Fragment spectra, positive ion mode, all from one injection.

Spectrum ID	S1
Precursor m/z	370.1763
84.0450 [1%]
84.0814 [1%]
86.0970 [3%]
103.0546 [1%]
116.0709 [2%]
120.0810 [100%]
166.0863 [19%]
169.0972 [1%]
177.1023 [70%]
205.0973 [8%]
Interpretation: Fragments: 205.0973 C11H13N2O2+, 177.1023 C10H13N2O+, 166.0863 C9H12NO2+. [M+H]+ of C20H23N3O4; a weak lead is Gly-Phe-Phe, NCC(=O)NC(Cc1ccccc1)C(=O)NC(Cc1ccccc1)C(=O)O or something close to it. (p = 0.64). RT 296 s.
Structure candidates for C20H23N3O4 [M+H]+, most likely first: Gly-Phe-Phe, NCC(=O)NC(Cc1ccccc1)C(=O)NC(Cc1ccccc1)C(=O)O, p=0.64; Phe-Gly-Phe, NC(Cc1ccccc1)C(=O)NCC(=O)NC(Cc1ccccc1)C(=O)O, p=0.05; none of these, p=0.31

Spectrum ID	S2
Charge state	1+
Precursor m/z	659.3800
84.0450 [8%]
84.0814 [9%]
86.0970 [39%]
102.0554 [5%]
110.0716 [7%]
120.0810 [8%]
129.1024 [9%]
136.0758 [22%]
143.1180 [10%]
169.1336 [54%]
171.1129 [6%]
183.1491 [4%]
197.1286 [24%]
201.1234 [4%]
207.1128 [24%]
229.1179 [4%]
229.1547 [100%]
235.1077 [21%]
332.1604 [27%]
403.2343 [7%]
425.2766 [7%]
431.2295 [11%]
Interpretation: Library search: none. No confident formula. By mass alone: 171.1129 C8H15N2O2+, 169.1336 C9H17N2O+, 143.1180 C7H15N2O+, 136.0758 C8H10NO+, 110.0716 C5H8N3+, 86.0970 C5H12N+, 84.0814 C5H10N+, 84.0450 C4H6NO+. Often a marker: 136.0758 (tyrosine immonium), 86.0970 (leucine or isoleucine immonium); isomers are possible. RT 298 s.

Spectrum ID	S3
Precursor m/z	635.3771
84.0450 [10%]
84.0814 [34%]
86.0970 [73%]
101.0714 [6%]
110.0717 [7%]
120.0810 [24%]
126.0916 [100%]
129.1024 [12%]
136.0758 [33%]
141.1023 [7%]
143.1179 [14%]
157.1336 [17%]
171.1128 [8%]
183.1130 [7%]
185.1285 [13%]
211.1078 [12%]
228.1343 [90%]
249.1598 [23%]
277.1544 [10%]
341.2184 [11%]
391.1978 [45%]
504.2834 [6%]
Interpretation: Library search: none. No confident formula. By mass alone: 171.1128 C8H15N2O2+, 157.1336 C8H17N2O+, 143.1179 C7H15N2O+, 136.0758 C8H10NO+, 126.0916 C7H12NO+, 86.0970 C5H12N+, 84.0814 C5H10N+, 84.0450 C4H6NO+. Often a marker: 136.0758 (tyrosine immonium), 86.0970 (leucine or isoleucine immonium), 84.0814 (lysine or pipecolate immonium); isomers are possible. RT 298 s.

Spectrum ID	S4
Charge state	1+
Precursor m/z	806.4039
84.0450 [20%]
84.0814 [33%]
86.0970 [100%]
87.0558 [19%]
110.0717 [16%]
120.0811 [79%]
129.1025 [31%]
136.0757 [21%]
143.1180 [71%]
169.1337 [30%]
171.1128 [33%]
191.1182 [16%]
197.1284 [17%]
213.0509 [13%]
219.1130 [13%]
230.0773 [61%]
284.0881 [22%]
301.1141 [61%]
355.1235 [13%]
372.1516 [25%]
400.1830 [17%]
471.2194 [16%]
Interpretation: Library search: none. No confident formula. By mass alone: 171.1128 C8H15N2O2+, 169.1337 C9H17N2O+, 143.1180 C7H15N2O+, 136.0757 C8H10NO+, 87.0558 C3H7N2O+, 86.0970 C5H12N+, 84.0814 C5H10N+, 84.0450 C4H6NO+. Often a marker: 136.0757 (tyrosine immonium), 86.0970 (leucine or isoleucine immonium), 84.0814 (lysine or pipecolate immonium); isomers are possible. RT 299 s.

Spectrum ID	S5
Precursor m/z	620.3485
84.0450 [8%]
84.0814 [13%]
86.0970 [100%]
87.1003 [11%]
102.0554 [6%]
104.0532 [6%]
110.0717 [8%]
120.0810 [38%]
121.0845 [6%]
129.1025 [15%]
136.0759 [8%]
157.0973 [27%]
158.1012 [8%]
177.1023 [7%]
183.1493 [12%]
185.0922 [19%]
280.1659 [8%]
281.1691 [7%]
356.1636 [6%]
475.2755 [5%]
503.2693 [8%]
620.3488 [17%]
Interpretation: C30H47N6O8+; most likely C30H46N6O8 as [M+H]+. No structure assigned. The selected precursor is its M+1 isotope peak. (p = 0.81). RT 303 s.

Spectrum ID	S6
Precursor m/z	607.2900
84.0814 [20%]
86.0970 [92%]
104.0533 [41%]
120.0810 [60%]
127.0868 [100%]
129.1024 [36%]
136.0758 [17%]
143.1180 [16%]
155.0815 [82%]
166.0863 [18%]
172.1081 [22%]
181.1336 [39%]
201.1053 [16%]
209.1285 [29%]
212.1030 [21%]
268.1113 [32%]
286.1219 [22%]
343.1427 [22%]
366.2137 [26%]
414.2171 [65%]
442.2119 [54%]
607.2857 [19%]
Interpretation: Fragments: 155.0815 C7H11N2O2+, 127.0868 C6H11N2O+, 104.0533 C4H10NS+, 86.0970 C5H12N+. C28H43N6O7S+; most likely C28H42N6O7S as [M+H]+. No structure assigned. (p = 0.80). RT 303 s.

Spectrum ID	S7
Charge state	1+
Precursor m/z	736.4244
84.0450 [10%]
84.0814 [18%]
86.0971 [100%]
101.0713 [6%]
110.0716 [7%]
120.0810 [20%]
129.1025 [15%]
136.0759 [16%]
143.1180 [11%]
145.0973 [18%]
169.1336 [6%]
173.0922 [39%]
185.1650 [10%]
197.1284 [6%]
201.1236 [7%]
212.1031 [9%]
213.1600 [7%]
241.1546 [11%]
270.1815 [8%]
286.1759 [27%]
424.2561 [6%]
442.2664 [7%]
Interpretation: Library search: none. No confident formula. By mass alone: 173.0922 C7H13N2O3+, 145.0973 C6H13N2O2+, 143.1180 C7H15N2O+, 136.0759 C8H10NO+, 110.0716 C5H8N3+, 86.0971 C5H12N+, 84.0814 C5H10N+, 84.0450 C4H6NO+. Often a marker: 136.0759 (tyrosine immonium), 86.0971 (leucine or isoleucine immonium), 84.0814 (lysine or pipecolate immonium); isomers are possible. RT 304 s.

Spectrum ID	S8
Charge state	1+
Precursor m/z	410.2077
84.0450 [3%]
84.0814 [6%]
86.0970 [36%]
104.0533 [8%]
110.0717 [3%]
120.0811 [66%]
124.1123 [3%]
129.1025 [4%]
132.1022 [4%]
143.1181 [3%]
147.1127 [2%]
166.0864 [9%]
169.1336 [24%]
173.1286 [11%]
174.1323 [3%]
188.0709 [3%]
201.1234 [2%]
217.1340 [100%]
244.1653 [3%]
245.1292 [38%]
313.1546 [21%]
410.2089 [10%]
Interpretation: Fragments: 313.1546 C18H21N2O3+, 245.1292 C14H17N2O2+, 217.1340 C13H17N2O+, 173.1286 C8H17N2O2+, 169.1336 C9H17N2O+, 86.0970 C5H12N+. [M+H]+ of C23H27N3O4; a weak lead is Pro-Phe-Phe, O=C(O)C(Cc1ccccc1)NC(=O)C(Cc1ccccc1)NC(=O)C1CCCN1 or something close to it. Likely class: Carboxylic acids and derivatives. (p = 0.52). RT 307 s.
Structure candidates for C23H27N3O4 [M+H]+, most likely first: Pro-Phe-Phe, O=C(O)C(Cc1ccccc1)NC(=O)C(Cc1ccccc1)NC(=O)C1CCCN1, p=0.52; none of these, p=0.48

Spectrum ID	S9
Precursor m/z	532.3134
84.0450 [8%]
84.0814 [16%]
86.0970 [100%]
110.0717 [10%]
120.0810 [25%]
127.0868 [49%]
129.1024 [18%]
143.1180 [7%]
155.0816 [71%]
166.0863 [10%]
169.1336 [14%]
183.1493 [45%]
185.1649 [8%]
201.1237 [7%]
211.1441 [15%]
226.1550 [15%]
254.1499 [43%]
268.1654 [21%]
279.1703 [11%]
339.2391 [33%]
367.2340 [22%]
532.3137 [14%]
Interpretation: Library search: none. No confident formula. By mass alone: 169.1336 C9H17N2O+, 155.0816 C7H11N2O2+, 143.1180 C7H15N2O+, 127.0868 C6H11N2O+, 110.0717 C5H8N3+, 86.0970 C5H12N+, 84.0814 C5H10N+, 84.0450 C4H6NO+. Often a marker: 86.0970 (leucine or isoleucine immonium), 84.0814 (lysine or pipecolate immonium); isomers are possible. RT 308 s.

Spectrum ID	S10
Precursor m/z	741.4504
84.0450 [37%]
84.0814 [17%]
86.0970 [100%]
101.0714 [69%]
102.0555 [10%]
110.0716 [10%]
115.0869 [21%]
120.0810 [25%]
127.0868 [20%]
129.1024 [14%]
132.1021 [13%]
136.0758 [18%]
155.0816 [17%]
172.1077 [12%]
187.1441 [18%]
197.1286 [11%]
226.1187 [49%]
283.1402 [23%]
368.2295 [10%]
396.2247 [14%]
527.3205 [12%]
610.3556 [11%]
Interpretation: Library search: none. No confident formula. By mass alone: 155.0816 C7H11N2O2+, 136.0758 C8H10NO+, 127.0868 C6H11N2O+, 115.0869 C5H11N2O+, 101.0714 C4H9N2O+, 86.0970 C5H12N+, 84.0814 C5H10N+, 84.0450 C4H6NO+. Often a marker: 136.0758 (tyrosine immonium), 86.0970 (leucine or isoleucine immonium), 84.0814 (lysine or pipecolate immonium); isomers are possible. RT 309 s.

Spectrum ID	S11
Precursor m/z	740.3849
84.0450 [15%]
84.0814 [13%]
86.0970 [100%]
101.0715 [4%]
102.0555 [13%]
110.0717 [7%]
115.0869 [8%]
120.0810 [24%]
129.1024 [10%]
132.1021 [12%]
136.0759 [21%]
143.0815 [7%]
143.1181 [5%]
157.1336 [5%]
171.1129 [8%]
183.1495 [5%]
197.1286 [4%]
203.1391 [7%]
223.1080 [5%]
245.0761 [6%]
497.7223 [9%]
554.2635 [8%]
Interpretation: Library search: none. No confident formula. By mass alone: 171.1129 C8H15N2O2+, 136.0759 C8H10NO+, 132.1021 C6H14NO2+, 115.0869 C5H11N2O+, 102.0555 C4H8NO2+, 86.0970 C5H12N+, 84.0814 C5H10N+, 84.0450 C4H6NO+. Often a marker: 136.0759 (tyrosine immonium), 86.0970 (leucine or isoleucine immonium); isomers are possible. RT 310 s.

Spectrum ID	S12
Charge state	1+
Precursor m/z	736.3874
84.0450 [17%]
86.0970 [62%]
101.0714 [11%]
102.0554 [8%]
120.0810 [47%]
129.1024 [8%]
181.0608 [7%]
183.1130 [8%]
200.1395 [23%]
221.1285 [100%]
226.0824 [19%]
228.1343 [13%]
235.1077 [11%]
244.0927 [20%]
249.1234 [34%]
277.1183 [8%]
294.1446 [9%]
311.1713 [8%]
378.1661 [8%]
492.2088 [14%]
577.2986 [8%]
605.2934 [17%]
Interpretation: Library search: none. No confident formula. By mass alone: 102.0554 C4H8NO2+, 101.0714 C4H9N2O+, 86.0970 C5H12N+, 84.0450 C4H6NO+. Often a marker: 86.0970 (leucine or isoleucine immonium), 84.0450 (glutamate or glutamine fragment); isomers are possible. RT 311 s.

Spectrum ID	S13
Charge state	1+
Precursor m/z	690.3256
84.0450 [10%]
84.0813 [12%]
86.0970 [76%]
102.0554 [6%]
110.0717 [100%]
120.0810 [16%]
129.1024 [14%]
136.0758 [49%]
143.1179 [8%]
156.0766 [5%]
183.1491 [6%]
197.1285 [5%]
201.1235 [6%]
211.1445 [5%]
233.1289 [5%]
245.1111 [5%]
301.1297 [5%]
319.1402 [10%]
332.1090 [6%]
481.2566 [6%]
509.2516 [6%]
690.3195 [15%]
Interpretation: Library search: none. Tentative formulas, best first: C31H52N3O12S+ 0.18. By mass alone: 156.0766 C6H10N3O2+, 143.1179 C7H15N2O+, 136.0758 C8H10NO+, 110.0717 C5H8N3+, 102.0554 C4H8NO2+, 86.0970 C5H12N+, 84.0813 C5H10N+, 84.0450 C4H6NO+. Often a marker: 136.0758 (tyrosine immonium), 110.0717 (histidine immonium), 86.0970 (leucine or isoleucine immonium); isomers are possible. RT 314 s.

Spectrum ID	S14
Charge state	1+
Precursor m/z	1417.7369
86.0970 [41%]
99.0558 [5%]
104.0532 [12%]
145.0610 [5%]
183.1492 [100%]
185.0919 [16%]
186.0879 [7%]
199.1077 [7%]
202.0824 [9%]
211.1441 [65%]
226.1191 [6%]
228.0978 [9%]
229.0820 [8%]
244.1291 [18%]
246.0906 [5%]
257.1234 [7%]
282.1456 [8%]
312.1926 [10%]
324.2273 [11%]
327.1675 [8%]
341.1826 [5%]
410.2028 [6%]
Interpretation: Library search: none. No confident formula. By mass alone: 99.0558 C4H7N2O+, 86.0970 C5H12N+. Often a marker: 86.0970 (leucine or isoleucine immonium); isomers are possible. RT 316 s.

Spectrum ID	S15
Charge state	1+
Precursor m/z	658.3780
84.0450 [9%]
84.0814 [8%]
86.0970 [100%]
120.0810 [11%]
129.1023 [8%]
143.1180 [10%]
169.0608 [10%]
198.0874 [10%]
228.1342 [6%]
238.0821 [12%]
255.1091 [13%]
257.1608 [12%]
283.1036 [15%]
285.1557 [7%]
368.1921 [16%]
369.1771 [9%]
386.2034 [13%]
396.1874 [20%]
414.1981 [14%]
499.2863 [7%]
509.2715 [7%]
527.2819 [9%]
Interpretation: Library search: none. No confident formula. By mass alone: 169.0608 C7H9N2O3+, 143.1180 C7H15N2O+, 86.0970 C5H12N+, 84.0814 C5H10N+, 84.0450 C4H6NO+. Often a marker: 86.0970 (leucine or isoleucine immonium); isomers are possible. RT 316 s.

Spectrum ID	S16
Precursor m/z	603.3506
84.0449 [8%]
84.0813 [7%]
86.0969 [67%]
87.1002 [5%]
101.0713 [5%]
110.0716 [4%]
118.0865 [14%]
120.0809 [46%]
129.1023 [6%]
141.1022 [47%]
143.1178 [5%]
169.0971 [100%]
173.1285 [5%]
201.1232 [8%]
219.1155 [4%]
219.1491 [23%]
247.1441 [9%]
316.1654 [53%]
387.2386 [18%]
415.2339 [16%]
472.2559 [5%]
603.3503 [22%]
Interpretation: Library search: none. No confident formula. By mass alone: 173.1285 C8H17N2O2+, 169.0971 C8H13N2O2+, 141.1022 C7H13N2O+, 118.0865 C5H12NO2+, 101.0713 C4H9N2O+, 86.0969 C5H12N+, 84.0813 C5H10N+, 84.0449 C4H6NO+. Often a marker: 86.0969 (leucine or isoleucine immonium); isomers are possible. RT 317 s.

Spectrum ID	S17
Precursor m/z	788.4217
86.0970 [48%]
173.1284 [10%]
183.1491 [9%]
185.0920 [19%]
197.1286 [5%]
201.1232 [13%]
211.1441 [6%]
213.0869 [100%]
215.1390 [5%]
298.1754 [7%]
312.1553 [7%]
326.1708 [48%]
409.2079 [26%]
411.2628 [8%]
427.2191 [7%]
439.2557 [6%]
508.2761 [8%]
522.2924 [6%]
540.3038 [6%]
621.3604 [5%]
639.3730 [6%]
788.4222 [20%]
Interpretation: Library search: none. No confident formula. By mass alone: 173.1284 C8H17N2O2+, 86.0970 C5H12N+. Often a marker: 86.0970 (leucine or isoleucine immonium); isomers are possible. RT 319 s.

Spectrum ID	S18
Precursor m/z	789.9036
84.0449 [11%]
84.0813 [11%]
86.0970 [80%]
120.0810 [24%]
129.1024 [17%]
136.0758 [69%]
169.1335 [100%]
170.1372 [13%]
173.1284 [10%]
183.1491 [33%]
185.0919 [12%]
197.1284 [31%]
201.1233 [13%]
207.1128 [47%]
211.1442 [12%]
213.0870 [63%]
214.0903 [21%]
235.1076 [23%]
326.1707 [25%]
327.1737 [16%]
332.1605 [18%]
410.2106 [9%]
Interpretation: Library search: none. No confident formula. By mass alone: 173.1284 C8H17N2O2+, 169.1335 C9H17N2O+, 136.0758 C8H10NO+, 86.0970 C5H12N+, 84.0813 C5H10N+, 84.0449 C4H6NO+. Often a marker: 136.0758 (tyrosine immonium), 86.0970 (leucine or isoleucine immonium); isomers are possible. RT 319 s.

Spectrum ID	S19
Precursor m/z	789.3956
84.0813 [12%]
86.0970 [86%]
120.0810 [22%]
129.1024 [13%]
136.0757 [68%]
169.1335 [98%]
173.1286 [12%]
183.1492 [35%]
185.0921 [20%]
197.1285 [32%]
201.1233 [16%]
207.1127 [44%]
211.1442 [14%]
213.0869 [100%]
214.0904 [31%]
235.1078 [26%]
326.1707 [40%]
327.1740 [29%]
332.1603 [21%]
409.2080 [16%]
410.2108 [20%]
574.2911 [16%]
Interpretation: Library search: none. No confident formula. By mass alone: 173.1286 C8H17N2O2+, 169.1335 C9H17N2O+, 136.0757 C8H10NO+, 86.0970 C5H12N+, 84.0813 C5H10N+. Often a marker: 136.0757 (tyrosine immonium), 86.0970 (leucine or isoleucine immonium); isomers are possible. RT 320 s.

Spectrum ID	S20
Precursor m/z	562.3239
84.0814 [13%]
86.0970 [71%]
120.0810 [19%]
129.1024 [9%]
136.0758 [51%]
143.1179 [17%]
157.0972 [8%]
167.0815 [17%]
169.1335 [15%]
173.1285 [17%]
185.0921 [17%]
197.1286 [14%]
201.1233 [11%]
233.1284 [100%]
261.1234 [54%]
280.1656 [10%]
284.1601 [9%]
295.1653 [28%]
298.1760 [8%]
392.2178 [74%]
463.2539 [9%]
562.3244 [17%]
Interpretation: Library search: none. No confident formula. By mass alone: 173.1285 C8H17N2O2+, 169.1335 C9H17N2O+, 167.0815 C8H11N2O2+, 157.0972 C7H13N2O2+, 143.1179 C7H15N2O+, 136.0758 C8H10NO+, 86.0970 C5H12N+, 84.0814 C5H10N+. Often a marker: 136.0758 (tyrosine immonium), 86.0970 (leucine or isoleucine immonium); isomers are possible. RT 320 s.

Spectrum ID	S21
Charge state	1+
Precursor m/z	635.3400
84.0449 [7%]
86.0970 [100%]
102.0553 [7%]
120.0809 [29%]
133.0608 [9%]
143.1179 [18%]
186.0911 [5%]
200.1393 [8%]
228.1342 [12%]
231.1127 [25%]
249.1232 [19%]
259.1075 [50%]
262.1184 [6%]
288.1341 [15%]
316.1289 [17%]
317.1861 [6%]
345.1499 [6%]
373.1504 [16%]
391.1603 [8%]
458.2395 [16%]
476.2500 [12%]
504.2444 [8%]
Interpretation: Fragments: 259.1075 C14H15N2O3+, 249.1232 C13H17N2O3+, 231.1127 C13H15N2O2+, 86.0970 C5H12N+. C30H47N6O9+; most likely C30H46N6O9 as [M+H]+. No structure assigned. (p = 0.78). RT 321 s.

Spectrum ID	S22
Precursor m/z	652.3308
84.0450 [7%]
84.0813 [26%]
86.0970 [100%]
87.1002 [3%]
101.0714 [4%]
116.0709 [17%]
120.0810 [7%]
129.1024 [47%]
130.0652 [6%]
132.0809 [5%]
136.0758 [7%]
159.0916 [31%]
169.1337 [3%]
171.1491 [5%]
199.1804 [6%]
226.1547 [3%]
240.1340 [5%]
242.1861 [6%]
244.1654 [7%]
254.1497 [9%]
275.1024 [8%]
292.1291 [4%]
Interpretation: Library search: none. No confident formula. By mass alone: 159.0916 C10H11N2+, 136.0758 C8H10NO+, 130.0652 C9H8N+, 116.0709 C5H10NO2+, 86.0970 C5H12N+, 84.0813 C5H10N+, 84.0450 C4H6NO+. Often a marker: 159.0916 (tryptophan immonium), 86.0970 (leucine or isoleucine immonium), 84.0813 (lysine or pipecolate immonium); isomers are possible. RT 322 s.

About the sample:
Organism listed for the study: Lingulodinium
Mass spectrometer: Q Exactive
Setting: coastal pier, red tide bloom
Material: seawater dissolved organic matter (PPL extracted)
Method: positive mode
Dataset: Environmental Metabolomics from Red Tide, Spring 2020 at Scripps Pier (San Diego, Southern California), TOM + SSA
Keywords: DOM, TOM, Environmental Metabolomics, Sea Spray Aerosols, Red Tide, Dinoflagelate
